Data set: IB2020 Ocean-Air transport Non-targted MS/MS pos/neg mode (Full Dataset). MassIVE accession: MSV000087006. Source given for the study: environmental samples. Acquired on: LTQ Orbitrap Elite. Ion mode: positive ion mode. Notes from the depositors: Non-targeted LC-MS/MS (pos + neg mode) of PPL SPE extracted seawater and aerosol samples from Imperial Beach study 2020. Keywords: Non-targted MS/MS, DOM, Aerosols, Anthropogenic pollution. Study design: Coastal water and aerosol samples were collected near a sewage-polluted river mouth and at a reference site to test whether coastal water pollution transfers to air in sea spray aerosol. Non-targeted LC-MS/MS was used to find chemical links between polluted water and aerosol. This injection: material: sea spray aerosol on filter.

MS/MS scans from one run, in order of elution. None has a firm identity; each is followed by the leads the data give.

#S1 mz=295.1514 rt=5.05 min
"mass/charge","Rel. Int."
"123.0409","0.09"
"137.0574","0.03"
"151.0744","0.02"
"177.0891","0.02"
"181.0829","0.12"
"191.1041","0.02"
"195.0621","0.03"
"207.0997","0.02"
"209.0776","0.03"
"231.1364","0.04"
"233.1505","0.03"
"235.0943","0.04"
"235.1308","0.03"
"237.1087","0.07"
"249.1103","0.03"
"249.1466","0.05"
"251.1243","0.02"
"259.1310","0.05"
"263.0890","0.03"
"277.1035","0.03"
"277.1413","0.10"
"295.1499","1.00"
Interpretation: Tentative composition C14H24NaO5+. A better scan would help confirm this. Estimated probability 0.67.
Peak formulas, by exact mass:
- 123.0409 C5H8NaO2+
- 137.0574 C6H10NaO2+
- 151.0744 C9H11O2+
- 181.0829 C8H14NaO3+
- 191.1041 C10H16NaO2+
- 195.0621 C8H12NaO4+
- 207.0997 C12H15O3+ (C2H9NaO2 lost)
- 209.0776 C9H14NaO4+ (C5H10O lost)
- 233.1505 C13H22NaO2+ (CH2O3 lost)
- 237.1087 C11H18NaO4+ (C3H6O lost)
- 251.1243 C12H20NaO4+ (C2H4O lost)
- 295.1499 precursor

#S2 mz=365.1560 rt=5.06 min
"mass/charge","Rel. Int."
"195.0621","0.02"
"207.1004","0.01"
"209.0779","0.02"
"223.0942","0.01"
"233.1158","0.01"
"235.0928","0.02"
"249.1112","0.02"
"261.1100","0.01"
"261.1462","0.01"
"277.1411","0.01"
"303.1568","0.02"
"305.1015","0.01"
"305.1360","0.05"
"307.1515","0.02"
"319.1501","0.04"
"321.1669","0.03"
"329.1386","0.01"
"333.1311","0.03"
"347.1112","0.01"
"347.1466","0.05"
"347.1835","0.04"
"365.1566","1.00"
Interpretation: Ion C17H26NaO7+, likely [M+Na]+ of C17H26O7; structure open.

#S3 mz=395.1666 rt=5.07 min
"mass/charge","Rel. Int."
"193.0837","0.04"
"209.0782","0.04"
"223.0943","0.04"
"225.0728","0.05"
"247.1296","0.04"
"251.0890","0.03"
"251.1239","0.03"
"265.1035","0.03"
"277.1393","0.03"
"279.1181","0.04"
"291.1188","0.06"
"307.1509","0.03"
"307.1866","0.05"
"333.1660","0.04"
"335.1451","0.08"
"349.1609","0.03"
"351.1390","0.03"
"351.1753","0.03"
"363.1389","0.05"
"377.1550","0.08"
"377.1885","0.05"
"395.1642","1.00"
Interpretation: Ion C18H28NaO8+, likely [M+Na]+ of C18H28O8; structure open. Estimated probability 0.75.
Peak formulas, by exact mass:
- 193.0837 C9H14NaO3+
- 209.0782 C9H14NaO4+
- 225.0728 C9H14NaO5+
- 247.1296 C13H20NaO3+
- 251.1239 C12H20NaO4+
- 265.1035 C12H18NaO5+
- 277.1393 C14H22NaO4+
- 279.1181 C13H20NaO5+
- 291.1188 C14H20NaO5+
- 307.1509 C15H24NaO5+ (C3H4O3 lost)
- 307.1866 C16H28NaO4+ (C2O4 lost)
- 333.1660 C17H26NaO5+ (CH2O3 lost)
- 335.1451 C16H24NaO6+ (C2H4O2 lost)
- 349.1609 C17H26NaO6+ (CH2O2 lost)
- 351.1390 C16H24NaO7+ (C2H4O lost)
- 351.1753 C17H28NaO6+ (CO2 lost)
- 363.1389 C17H24NaO7+ (CH4O lost)
- 377.1550 C18H26NaO7+ (H2O lost)
- 395.1642 precursor

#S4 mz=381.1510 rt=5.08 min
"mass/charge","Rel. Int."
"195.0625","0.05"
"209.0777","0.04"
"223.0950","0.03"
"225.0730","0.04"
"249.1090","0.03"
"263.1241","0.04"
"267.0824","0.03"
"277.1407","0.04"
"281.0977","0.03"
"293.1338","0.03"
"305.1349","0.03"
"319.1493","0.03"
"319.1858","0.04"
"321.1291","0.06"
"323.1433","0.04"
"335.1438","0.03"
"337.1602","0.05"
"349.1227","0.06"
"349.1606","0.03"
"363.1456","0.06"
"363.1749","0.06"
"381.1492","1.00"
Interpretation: Ion C17H26NaO8+, likely [M+Na]+ of C17H26O8; structure open. Estimated probability 0.80.
Peak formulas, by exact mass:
- 195.0625 C8H12NaO4+
- 209.0777 C9H14NaO4+
- 223.0950 C12H15O4+
- 225.0730 C9H14NaO5+
- 249.1090 C12H18NaO4+
- 263.1241 C13H20NaO4+
- 267.0824 C11H16NaO6+
- 277.1407 C14H22NaO4+
- 281.0977 C12H18NaO6+
- 293.1338 C14H22NaO5+ (C3H4O3 lost)
- 305.1349 C15H22NaO5+ (C2H4O3 lost)
- 319.1493 C16H24NaO5+ (CH2O3 lost)
- 321.1291 C15H22NaO6+ (C2H4O2 lost)
- 337.1602 C16H26NaO6+ (CO2 lost)
- 381.1492 precursor

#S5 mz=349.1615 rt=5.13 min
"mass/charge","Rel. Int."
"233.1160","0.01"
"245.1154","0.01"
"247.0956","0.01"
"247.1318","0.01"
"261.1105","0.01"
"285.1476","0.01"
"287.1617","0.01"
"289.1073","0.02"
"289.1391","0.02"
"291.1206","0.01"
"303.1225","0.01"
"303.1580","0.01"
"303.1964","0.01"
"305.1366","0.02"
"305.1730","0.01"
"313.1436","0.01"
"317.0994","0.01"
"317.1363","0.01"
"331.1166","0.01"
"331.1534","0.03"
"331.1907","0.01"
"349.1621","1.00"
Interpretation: Ion C17H26NaO6+, likely [M+Na]+ of C17H26O6; structure open.

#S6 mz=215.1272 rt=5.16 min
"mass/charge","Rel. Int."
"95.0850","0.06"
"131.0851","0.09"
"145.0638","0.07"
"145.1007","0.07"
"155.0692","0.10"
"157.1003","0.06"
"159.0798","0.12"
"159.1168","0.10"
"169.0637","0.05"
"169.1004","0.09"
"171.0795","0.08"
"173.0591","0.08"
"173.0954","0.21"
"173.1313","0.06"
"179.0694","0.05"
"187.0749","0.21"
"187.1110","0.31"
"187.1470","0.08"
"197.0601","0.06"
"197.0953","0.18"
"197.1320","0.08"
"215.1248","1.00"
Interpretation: Tentative composition C11H19O4+. This ion alone may not settle the call.

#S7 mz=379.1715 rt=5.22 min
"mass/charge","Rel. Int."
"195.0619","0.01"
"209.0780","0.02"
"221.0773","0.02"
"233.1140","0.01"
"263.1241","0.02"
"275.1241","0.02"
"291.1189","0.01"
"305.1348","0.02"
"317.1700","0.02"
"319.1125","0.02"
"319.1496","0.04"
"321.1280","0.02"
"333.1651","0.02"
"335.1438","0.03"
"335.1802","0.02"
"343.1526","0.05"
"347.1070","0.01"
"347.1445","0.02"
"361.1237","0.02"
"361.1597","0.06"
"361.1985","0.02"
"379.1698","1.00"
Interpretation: Ion C18H28NaO7+, likely [M+Na]+ of C18H28O7; structure open. Estimated probability 0.79.
Peak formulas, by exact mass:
- 195.0619 C8H12NaO4+
- 209.0780 C9H14NaO4+
- 221.0773 C10H14NaO4+
- 233.1140 C12H18NaO3+
- 263.1241 C13H20NaO4+
- 275.1241 C14H20NaO4+
- 291.1189 C14H20NaO5+ (C4H8O2 lost)
- 305.1348 C15H22NaO5+ (C3H6O2 lost)
- 317.1700 C17H26NaO4+ (CH2O3 lost)
- 319.1496 C16H24NaO5+ (C2H4O2 lost)
- 333.1651 C17H26NaO5+ (CH2O2 lost)
- 347.1445 C17H24NaO6+ (CH4O lost)
- 361.1597 C18H26NaO6+ (H2O lost)
- 379.1698 precursor

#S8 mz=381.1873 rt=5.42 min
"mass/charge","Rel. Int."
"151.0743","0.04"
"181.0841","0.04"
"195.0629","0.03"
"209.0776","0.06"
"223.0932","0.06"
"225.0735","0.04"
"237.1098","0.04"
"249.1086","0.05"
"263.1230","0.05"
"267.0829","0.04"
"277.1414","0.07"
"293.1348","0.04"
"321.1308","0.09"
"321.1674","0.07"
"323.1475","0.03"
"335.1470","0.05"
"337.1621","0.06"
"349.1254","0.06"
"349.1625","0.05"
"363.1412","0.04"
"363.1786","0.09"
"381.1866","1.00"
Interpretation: Ion formula C18H30NaO7+; adduct and structure open. A better scan would help confirm this.

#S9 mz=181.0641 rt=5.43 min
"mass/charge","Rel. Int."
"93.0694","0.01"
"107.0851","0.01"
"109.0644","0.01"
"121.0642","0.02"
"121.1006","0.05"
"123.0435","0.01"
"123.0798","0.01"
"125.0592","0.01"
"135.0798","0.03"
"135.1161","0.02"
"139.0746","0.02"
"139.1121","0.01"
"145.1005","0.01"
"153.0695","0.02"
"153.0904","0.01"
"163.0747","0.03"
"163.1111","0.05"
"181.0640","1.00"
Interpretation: Ion formula C13H9O+; adduct and structure open. May be an in-source fragment.

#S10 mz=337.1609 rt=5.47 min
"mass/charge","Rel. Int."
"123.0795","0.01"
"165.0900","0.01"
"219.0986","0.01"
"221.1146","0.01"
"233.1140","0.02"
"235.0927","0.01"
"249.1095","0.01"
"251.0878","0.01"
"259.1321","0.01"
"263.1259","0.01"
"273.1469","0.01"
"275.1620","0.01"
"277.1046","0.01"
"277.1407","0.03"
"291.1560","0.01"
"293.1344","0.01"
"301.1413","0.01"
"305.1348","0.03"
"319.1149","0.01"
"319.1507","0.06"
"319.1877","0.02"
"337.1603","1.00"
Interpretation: Tentative composition C16H26NaO6+. A better scan would help confirm this. Estimated probability 0.85.
Peak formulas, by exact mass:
- 123.0795 C8H11O+
- 165.0900 C10H13O2+
- 219.0986 C11H16NaO3+
- 221.1146 C11H18NaO3+
- 233.1140 C12H18NaO3+
- 235.0927 C11H16NaO4+
- 249.1095 C12H18NaO4+ (C4H8O2 lost)
- 251.0878 C11H16NaO5+ (C5H10O lost)
- 259.1321 C16H19O3+ (H7NaO3 lost)
- 263.1259 C15H19O4+ (CH7NaO2 lost)
- 277.1407 C14H22NaO4+ (C2H4O2 lost)
- 291.1560 C15H24NaO4+ (CH2O2 lost)
- 293.1344 C14H22NaO5+ (C2H4O lost)
- 305.1348 C15H22NaO5+ (CH4O lost)
- 319.1507 C16H24NaO5+ (H2O lost)
- 337.1603 precursor

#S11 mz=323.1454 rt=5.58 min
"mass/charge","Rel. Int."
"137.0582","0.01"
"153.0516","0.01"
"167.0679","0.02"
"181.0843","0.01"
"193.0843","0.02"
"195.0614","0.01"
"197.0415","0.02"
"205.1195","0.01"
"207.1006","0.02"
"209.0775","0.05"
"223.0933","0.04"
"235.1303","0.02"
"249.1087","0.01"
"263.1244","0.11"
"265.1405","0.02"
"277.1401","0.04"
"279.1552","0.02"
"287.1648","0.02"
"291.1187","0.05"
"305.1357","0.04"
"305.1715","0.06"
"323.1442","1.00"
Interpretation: Ion C15H24NaO6+, likely [M+Na]+ of C15H24O6; structure open. A better scan would help confirm this. Estimated probability 0.77.
Peak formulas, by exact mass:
- 137.0582 C8H9O2+
- 153.0516 C6H10NaO3+
- 167.0679 C7H12NaO3+
- 181.0843 C10H13O3+
- 193.0843 C11H13O3+
- 195.0614 C8H12NaO4+
- 197.0415 C7H10NaO5+
- 205.1195 C11H18NaO2+
- 207.1006 C12H15O3+
- 209.0775 C9H14NaO4+
- 223.0933 C10H16NaO4+
- 235.1303 C12H20NaO3+ (C3H4O3 lost)
- 249.1087 C12H18NaO4+ (C3H6O2 lost)
- 263.1244 C13H20NaO4+ (C2H4O2 lost)
- 265.1405 C13H22NaO4+ (C2H2O2 lost)
- 277.1401 C14H22NaO4+ (CH2O2 lost)
- 279.1552 C14H24NaO4+ (CO2 lost)
- 291.1187 C14H20NaO5+ (CH4O lost)
- 323.1442 precursor

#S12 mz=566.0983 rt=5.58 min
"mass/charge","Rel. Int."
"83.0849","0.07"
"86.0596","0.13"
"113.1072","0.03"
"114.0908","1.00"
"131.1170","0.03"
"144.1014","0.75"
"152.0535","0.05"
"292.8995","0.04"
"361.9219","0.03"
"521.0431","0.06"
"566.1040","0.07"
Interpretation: Small ions: 144.1014 C7H14NO2+, 114.0908 C6H12NO+, 86.0596 C4H8NO+, 83.0849 C6H11+. Formula: undetermined. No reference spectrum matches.

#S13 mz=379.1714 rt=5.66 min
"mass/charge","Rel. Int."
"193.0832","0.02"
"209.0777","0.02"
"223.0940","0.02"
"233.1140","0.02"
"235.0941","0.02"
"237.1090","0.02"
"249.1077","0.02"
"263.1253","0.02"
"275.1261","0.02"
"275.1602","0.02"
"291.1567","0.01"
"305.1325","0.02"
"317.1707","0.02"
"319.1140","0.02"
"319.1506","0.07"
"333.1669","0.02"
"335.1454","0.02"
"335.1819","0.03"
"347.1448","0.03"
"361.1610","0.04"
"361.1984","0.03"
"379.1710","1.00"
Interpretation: Tentative composition C18H28NaO7+. Estimated probability 0.59.
Peak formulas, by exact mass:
- 193.0832 C9H14NaO3+
- 209.0777 C9H14NaO4+
- 223.0940 C10H16NaO4+
- 233.1140 C12H18NaO3+
- 237.1090 C11H18NaO4+
- 249.1077 C12H18NaO4+
- 275.1261 C16H19O4+
- 275.1602 C15H24NaO3+
- 317.1707 C17H26NaO4+ (CH2O3 lost)
- 319.1140 C15H20NaO6+ (C3H8O lost)
- 319.1506 C16H24NaO5+ (C2H4O2 lost)
- 335.1454 C16H24NaO6+ (C2H4O lost)
- 335.1819 C17H28NaO5+ (CO2 lost)
- 347.1448 C17H24NaO6+ (CH4O lost)
- 361.1610 C18H26NaO6+ (H2O lost)
- 379.1710 precursor

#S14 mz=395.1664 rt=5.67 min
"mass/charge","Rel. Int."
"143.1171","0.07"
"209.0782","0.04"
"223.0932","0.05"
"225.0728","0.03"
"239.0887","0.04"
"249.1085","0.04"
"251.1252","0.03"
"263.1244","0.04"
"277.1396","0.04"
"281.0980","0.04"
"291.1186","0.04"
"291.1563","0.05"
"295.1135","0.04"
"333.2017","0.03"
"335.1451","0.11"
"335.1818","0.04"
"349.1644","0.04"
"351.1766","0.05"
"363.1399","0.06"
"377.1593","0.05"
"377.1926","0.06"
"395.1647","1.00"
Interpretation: Ion C18H28NaO8+, likely [M+Na]+ of C18H28O8; structure open. Estimated probability 0.74.
Peak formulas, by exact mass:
- 209.0782 C9H14NaO4+
- 223.0932 C10H16NaO4+
- 225.0728 C9H14NaO5+
- 239.0887 C10H16NaO5+
- 249.1085 C12H18NaO4+
- 251.1252 C12H20NaO4+
- 263.1244 C13H20NaO4+
- 277.1396 C14H22NaO4+
- 281.0980 C12H18NaO6+
- 291.1186 C14H20NaO5+
- 291.1563 C15H24NaO4+
- 295.1135 C13H20NaO6+
- 335.1451 C16H24NaO6+ (C2H4O2 lost)
- 351.1766 C17H28NaO6+ (CO2 lost)
- 363.1399 C17H24NaO7+ (CH4O lost)
- 395.1647 precursor

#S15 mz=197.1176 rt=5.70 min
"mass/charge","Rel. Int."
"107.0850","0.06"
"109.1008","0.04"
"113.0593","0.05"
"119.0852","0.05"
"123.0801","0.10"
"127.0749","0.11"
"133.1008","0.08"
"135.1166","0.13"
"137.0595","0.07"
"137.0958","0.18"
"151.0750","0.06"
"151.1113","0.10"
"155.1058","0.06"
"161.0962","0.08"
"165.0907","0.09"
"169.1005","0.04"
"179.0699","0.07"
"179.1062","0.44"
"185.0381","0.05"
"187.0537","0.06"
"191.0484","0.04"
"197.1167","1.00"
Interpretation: Neutral losses: H2O to 179.1062, CH4O to 165.0907, CH2O2 to 151.1113, C2H4O2 to 137.0958. Small ions: 169.1005 C13H13+, 165.0907 C10H13O2+, 155.1058 C9H15O2+, 151.1113 C10H15O+, 151.0750 C9H11O2+, 137.0958 C9H13O+, 137.0595 C8H9O2+, 135.1166 C10H15+, 133.1008 C10H13+, 127.0749 C7H11O2+, 123.0801 C8H11O+, 119.0852 C9H11+, 113.0593 C6H9O2+, 109.1008 C8H13+, 107.0850 C8H11+. Formula: undetermined. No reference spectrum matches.
